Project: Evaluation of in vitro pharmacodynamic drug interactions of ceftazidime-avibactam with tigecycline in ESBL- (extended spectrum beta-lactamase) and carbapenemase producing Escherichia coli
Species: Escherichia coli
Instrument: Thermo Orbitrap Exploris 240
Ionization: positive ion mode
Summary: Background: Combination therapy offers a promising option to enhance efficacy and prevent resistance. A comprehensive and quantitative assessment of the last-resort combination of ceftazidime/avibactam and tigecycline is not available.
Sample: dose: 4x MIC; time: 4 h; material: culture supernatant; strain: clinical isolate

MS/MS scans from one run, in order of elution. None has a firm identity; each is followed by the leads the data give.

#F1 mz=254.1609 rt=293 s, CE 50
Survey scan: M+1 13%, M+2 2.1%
254.161, 27 (C11H20N5O2+ (precursor)) / 195.113, 100 (C10H15N2O2+ loss of CH5N3) / 194.129, 8 (C10H16N3O+ loss of CH4N2O) / 167.118, 21 (C9H15N2O+ loss of C2H5N3O) / 125.071, 22 (C6H9N2O+) / 98.060, 17 (C5H8NO+) / 70.065, 21 (C4H8N+)
Annotation?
[M+H]+ of C11H19N5O2; a weak lead is Verpacamide A, NC(N)=NCCCC1NC(=O)C2CCCN2C1=O or something close to it. Likely class: Carboxylic acids and derivatives.
Ranked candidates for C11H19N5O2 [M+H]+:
  Verpacamide A, NC(N)=NCCCC1NC(=O)C2CCCN2C1=O 0.59
  something else 0.41

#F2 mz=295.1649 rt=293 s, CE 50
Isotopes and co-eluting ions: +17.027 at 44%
138.103, 6 / 136.075, 100 (C8H10NO+) / 119.049, 20 (C8H7O+) / 112.112, 4 (C7H14N+) / 110.071, 12 / 95.060, 11 (C5H7N2+) / 91.054, 36 (C7H7+) / 86.096, 18 (C5H12N+) / 56.050, 4
What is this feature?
[M+H]+ of C15H22N2O4; a weak lead is H-Tyr-Ile-OH, CCC(C)C(NC(=O)C(N)Cc1ccc(O)cc1)C(=O)O or something close to it. Likely class: Carboxylic acids and derivatives.
Ranked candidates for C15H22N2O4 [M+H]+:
  H-Tyr-Ile-OH, CCC(C)C(NC(=O)C(N)Cc1ccc(O)cc1)C(=O)O 0.26
  H-Tyr-Leu-OH, CC(C)CC(NC(=O)C(N)Cc1ccc(O)cc1)C(=O)O 0.07
  something else 0.67

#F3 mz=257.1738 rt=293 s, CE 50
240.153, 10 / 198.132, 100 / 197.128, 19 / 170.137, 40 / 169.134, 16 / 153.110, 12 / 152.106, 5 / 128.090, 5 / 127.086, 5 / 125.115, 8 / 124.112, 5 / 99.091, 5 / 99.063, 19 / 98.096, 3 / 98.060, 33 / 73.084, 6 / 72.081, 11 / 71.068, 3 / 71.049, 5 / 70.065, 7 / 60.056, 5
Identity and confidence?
Small ions: 124.112 C8H14N+, 72.081 C4H10N+, 71.049 C4H7O+, 70.065 C4H8N+. The spectrum may be mixed.

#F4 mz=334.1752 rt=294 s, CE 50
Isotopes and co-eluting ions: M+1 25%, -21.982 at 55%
237.123, 3 / 217.134, 8 (C13H17N2O+) / 175.087, 7 (C10H11N2O+) / 158.060, 4 (C10H8NO+) / 120.081, 22 (C8H10N+) / 86.096, 4 (C5H12N+) / 70.065, 100 (C4H8N+)
What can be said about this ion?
[M+H]+ of C17H23N3O4; a weak lead is Pro-Phe-Ala, CC(NC(=O)C(Cc1ccccc1)NC(=O)C1CCCN1)C(=O)O or something close to it.
Ranked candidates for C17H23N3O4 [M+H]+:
  Pro-Phe-Ala, CC(NC(=O)C(Cc1ccccc1)NC(=O)C1CCCN1)C(=O)O 0.69
  something else 0.31

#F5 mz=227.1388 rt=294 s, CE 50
227.138, 91 (C11H19N2O3+ (precursor)) / 210.132, 100 / 209.128, 15 (C11H17N2O2+ loss of H2O) / 181.133, 12 (C10H17N2O+ loss of CH2O2) / 179.117, 11 (C10H15N2O+ loss of CH4O2) / 163.123, 10 (C10H15N2+ loss of CH2O2 + H2O) / 155.076, 15 / 154.073, 9 / 153.138, 15 (C9H17N2+ loss of C2H2O3) / 149.107, 31 (C9H13N2+ loss of C2H6O3) / 137.107, 19 (C8H13N2+ loss of C3H6O3) / 135.092, 27 (C8H11N2+ loss of C3H8O3) / 126.074, 32 / 125.071, 48 (C6H9N2O+) / 86.096, 29 (C5H12N+) / 85.084, 14 / 84.081, 27 (C5H10N+) / 72.081, 14 (C4H10N+) / 71.069, 22 / 70.065, 76 (C4H8N+) / 68.050, 18 (C4H6N+) / 58.065, 11 (C3H8N+)
Which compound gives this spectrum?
C11H19N2O3+; most likely C11H18N2O3 as [M+H]+. No structure assigned. The spectrum may be mixed.

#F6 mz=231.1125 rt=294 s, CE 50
214.085, 6 (C13H12NO2+ loss of NH3) / 188.070, 13 (C11H10NO2+ loss of C2H5N) / 168.081, 15 (C12H10N+ loss of CH5NO2) / 158.096, 60 (C11H12N+ loss of C2H3NO2) / 154.065, 8 (C11H8N+ loss of C2H7NO2) / 146.060, 20 (C9H8NO+ loss of C4H7NO) / 144.081, 11 (C10H10N+ loss of C3H5NO2) / 143.073, 17 (C10H9N+•) / 130.065, 28 (C9H8N+ indolylmethyl (quinolinium)) / 118.065, 10 (C8H8N+) / 86.096, 80 / 74.024, 5 (C2H4NO2+) / 72.081, 100 (C4H10N+) / 71.068, 9 / 70.065, 24 (C4H8N+) / 69.070, 9 (C5H9+) / 56.049, 3 / 55.054, 15 (C4H7+)
Which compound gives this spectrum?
Likely Tetrahydroharman-3-carboxylic acid, CC1NC(C(=O)O)Cc2c1[nH]c1ccccc21 (C13H14N2O2, [M+H]+). The spectrum may be mixed.
Ranked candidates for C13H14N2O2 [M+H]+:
  Tetrahydroharman-3-carboxylic acid, CC1NC(C(=O)O)Cc2c1[nH]c1ccccc21 0.76
  CC1c2c([nH]c3ccccc23)CNC1C(=O)O 0.04
  something else 0.20

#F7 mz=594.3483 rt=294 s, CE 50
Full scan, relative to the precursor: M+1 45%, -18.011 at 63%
405.926, 23 / 281.071, 25 / 242.755, 25 / 95.099, 25 / 70.065, 100 (C4H8N+)
Annotation?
Best ion formula, uncertain: C29H48N5O8+. This scan alone may not settle the call.

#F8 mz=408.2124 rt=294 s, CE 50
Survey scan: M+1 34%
233.164, 10 (C14H21N2O+) / 148.060, 3 / 120.081, 100 (C8H10N+) / 103.054, 5 (C8H7+) / 86.096, 45 (C5H12N+)
What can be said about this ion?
C20H30N3O6+; most likely C20H29N3O6 as [M+H]+. No structure assigned. Likely class: Polypeptides.
Ranked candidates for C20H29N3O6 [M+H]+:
  Leu-Phe-Glu, CC(C)CC(N)C(=O)NC(Cc1ccccc1)C(=O)NC(CCC(=O)O)C(=O)O 0.28
  Ile-Phe-Glu, CCC(C)C(N)C(=O)NC(Cc1ccccc1)C(=O)NC(CCC(=O)O)C(=O)O 0.17
  something else 0.55

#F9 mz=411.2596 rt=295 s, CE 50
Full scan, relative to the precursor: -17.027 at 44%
348.121, 6 / 213.123, 30 (C10H17N2O3+) / 197.130, 7 / 169.133, 12 (C9H17N2O+) / 118.893, 5 / 116.070, 12 (C5H10NO2+) / 72.080, 29 (C4H10N+) / 70.065, 100 (C4H8N+)
What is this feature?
[M+H]+ of C20H34N4O5; a weak lead is CC(C)C(N)C(=O)NC(C(=O)N1CCCC1C(=O)N1CCCC1C(=O)O)C(C)C or something close to it. Likely class: Polypeptides.
Ranked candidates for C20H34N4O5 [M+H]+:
  CC(C)C(N)C(=O)NC(C(=O)N1CCCC1C(=O)N1CCCC1C(=O)O)C(C)C 0.49
  something else 0.51

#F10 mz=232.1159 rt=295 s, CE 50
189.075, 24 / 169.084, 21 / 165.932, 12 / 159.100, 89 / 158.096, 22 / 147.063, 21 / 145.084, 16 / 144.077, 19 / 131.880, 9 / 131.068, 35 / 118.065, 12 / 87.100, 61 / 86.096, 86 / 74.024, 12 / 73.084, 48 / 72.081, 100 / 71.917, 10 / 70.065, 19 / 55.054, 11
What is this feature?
Composition C13H15N2O2+; not identified further. What was isolated is the M+1 isotope of that ion. The spectrum may be mixed.

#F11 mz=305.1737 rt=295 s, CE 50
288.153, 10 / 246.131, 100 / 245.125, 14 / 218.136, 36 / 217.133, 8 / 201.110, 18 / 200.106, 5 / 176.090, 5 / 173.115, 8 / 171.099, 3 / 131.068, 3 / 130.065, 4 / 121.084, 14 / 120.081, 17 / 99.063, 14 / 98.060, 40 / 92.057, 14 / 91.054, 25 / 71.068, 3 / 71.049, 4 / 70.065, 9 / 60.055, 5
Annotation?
Small ions: 120.081 C8H10N+, 98.060 C5H8NO+, 91.054 C7H7+, 70.065 C4H8N+. The spectrum may be mixed.

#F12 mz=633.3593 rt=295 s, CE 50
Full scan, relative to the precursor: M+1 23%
534.271, 29 (C29H36N5O5+ loss of C2H13NO3) / 303.884, 19 / 146.962, 17 / 129.864, 20 / 127.086, 17 (C6H11N2O+) / 70.065, 100 (C4H8N+)
Annotation?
C31H49N6O8+; most likely C31H48N6O8 as [M+H]+. No structure assigned. This scan alone may not settle the call.

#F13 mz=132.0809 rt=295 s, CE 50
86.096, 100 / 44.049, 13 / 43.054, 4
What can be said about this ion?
Best ion formula, uncertain: C9H10N+. May be an in-source fragment. Much of the strong signal is not assigned to this ion. The spectrum may be mixed.

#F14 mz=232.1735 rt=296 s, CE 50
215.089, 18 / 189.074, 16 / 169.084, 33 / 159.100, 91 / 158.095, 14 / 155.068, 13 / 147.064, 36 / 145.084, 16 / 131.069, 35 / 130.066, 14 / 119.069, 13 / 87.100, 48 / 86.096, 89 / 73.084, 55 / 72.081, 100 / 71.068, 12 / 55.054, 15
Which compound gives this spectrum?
Composition C11H23N2O3+; not identified further. What was isolated is the M+1 isotope of that ion.

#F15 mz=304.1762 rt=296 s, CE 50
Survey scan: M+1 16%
304.176, 36 (C15H22N5O2+ (precursor)) / 287.149, 9 (C15H19N4O2+ loss of NH3) / 245.128, 100 (C14H17N2O2+ loss of CH5N3) / 244.145, 5 (C14H18N3O+ loss of CH4N2O) / 217.133, 44 (C13H17N2O+ loss of C2H5N3O) / 200.107, 18 (C13H14NO+) / 175.086, 10 (C10H11N2O+) / 172.112, 8 (C12H14N+) / 130.065, 5 (C9H8N+) / 120.081, 24 (C8H10N+) / 98.060, 42 (C5H8NO+) / 91.054, 24 (C7H7+) / 70.065, 11 (C4H8N+) / 60.056, 5
What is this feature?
Likely N=C(N)NCCCC1NC(=O)C(Cc2ccccc2)NC1=O or a close isomer (C15H21N5O2, [M+H]+). Likely class: Carboxylic acids and derivatives.
Ranked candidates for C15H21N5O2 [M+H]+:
  N=C(N)NCCCC1NC(=O)C(Cc2ccccc2)NC1=O 0.74
  something else 0.26

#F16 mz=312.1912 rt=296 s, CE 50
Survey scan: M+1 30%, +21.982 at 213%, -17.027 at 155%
212.189, 4 / 169.133, 25 (C9H17N2O+) / 120.081, 6 (C8H10N+) / 116.071, 15 (C5H10NO2+) / 110.072, 4 / 107.049, 18 (C7H7O+) / 72.081, 4 (C4H10N+) / 70.065, 100 (C4H8N+)
Best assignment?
[M+H]+ of C15H25N3O4; a weak lead is Pro-Val-Pro, CC(C)C(NC(=O)C1CCCN1)C(=O)N1CCCC1C(=O)O or something close to it. Likely class: Carboxylic acids and derivatives.
Ranked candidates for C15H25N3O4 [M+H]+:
  Pro-Val-Pro, CC(C)C(NC(=O)C1CCCN1)C(=O)N1CCCC1C(=O)O 0.63
  Val-pro-pro, CC(C)C(N)C(=O)N1CCCC1C(=O)N1CCCC1C(=O)O 0.06
  something else 0.31

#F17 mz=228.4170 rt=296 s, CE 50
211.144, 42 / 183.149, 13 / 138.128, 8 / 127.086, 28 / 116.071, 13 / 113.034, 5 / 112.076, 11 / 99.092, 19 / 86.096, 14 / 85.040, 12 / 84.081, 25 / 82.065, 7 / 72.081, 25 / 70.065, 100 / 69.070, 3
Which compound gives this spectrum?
Unassigned. The spectrum may be mixed.

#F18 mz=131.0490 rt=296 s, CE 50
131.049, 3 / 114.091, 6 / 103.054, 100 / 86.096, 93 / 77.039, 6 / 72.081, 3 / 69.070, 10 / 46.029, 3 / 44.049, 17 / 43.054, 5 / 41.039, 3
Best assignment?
Precursor loses CO to 103.054. Small ions: 103.054 C8H7+, 77.039 C6H5+, 69.070 C5H9+.

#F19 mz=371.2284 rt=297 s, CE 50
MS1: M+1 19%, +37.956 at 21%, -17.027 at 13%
286.225, 3 / 213.089, 4 / 197.129, 10 (C10H17N2O2+) / 195.076, 7 (C9H11N2O3+) / 156.084, 18 / 155.081, 21 (C7H11N2O2+) / 132.101, 19 (C6H14NO2+) / 130.050, 5 (C5H8NO3+) / 128.090, 18 / 127.086, 39 (C6H11N2O+) / 102.055, 18 (C4H8NO2+) / 96.081, 5 (C6H10N+) / 86.096, 73 (C5H12N+) / 84.044, 100 (C4H6NO+) / 73.084, 4 / 72.081, 11 (C4H10N+) / 71.068, 25 / 70.065, 93 (C4H8N+) / 66.918, 3 / 56.050, 5 (C3H6N+)
What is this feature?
C17H31N4O5+; most likely C17H30N4O5 as [M+H]+. No structure assigned. Likely class: Polypeptides. This scan alone may not settle the call.
Ranked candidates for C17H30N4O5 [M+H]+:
  CC(C)C(NC(=O)C(NC(=O)C1CCCN1C(=O)CN)C(C)C)C(=O)O (in silico) 0.20
  something else 0.80

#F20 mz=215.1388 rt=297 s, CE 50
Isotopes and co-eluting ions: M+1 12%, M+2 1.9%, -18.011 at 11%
116.070, 4 / 72.081, 5 (C4H10N+) / 70.065, 100 (C4H8N+)
Best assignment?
Likely H-Pro-Val-OH, CC(C)C(NC(=O)C1CCCN1)C(=O)O or a close isomer (C10H18N2O3, [M+H]+). Likely class: Carboxylic acids and derivatives.
Ranked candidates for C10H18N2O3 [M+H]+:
  H-Pro-Val-OH, CC(C)C(NC(=O)C1CCCN1)C(=O)O 0.78
  something else 0.22

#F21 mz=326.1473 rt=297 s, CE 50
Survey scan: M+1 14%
230.082, 10 (C11H15KN2O+•) / 195.114, 15 / 84.081, 34 (C5H10N+) / 84.044, 14 (C4H6NO+) / 70.946, 11 / 70.065, 100 (C4H8N+)
Best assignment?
C13H25KN3O4+; most likely C13H25N3O4 as [M+K]+. No structure assigned. Another ion of the same compound would help confirm this.

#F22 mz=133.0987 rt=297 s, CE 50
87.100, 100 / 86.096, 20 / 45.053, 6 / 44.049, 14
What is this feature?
Small ions: 86.096 C5H12N+, 44.049 C2H6N+. The spectrum may be mixed.
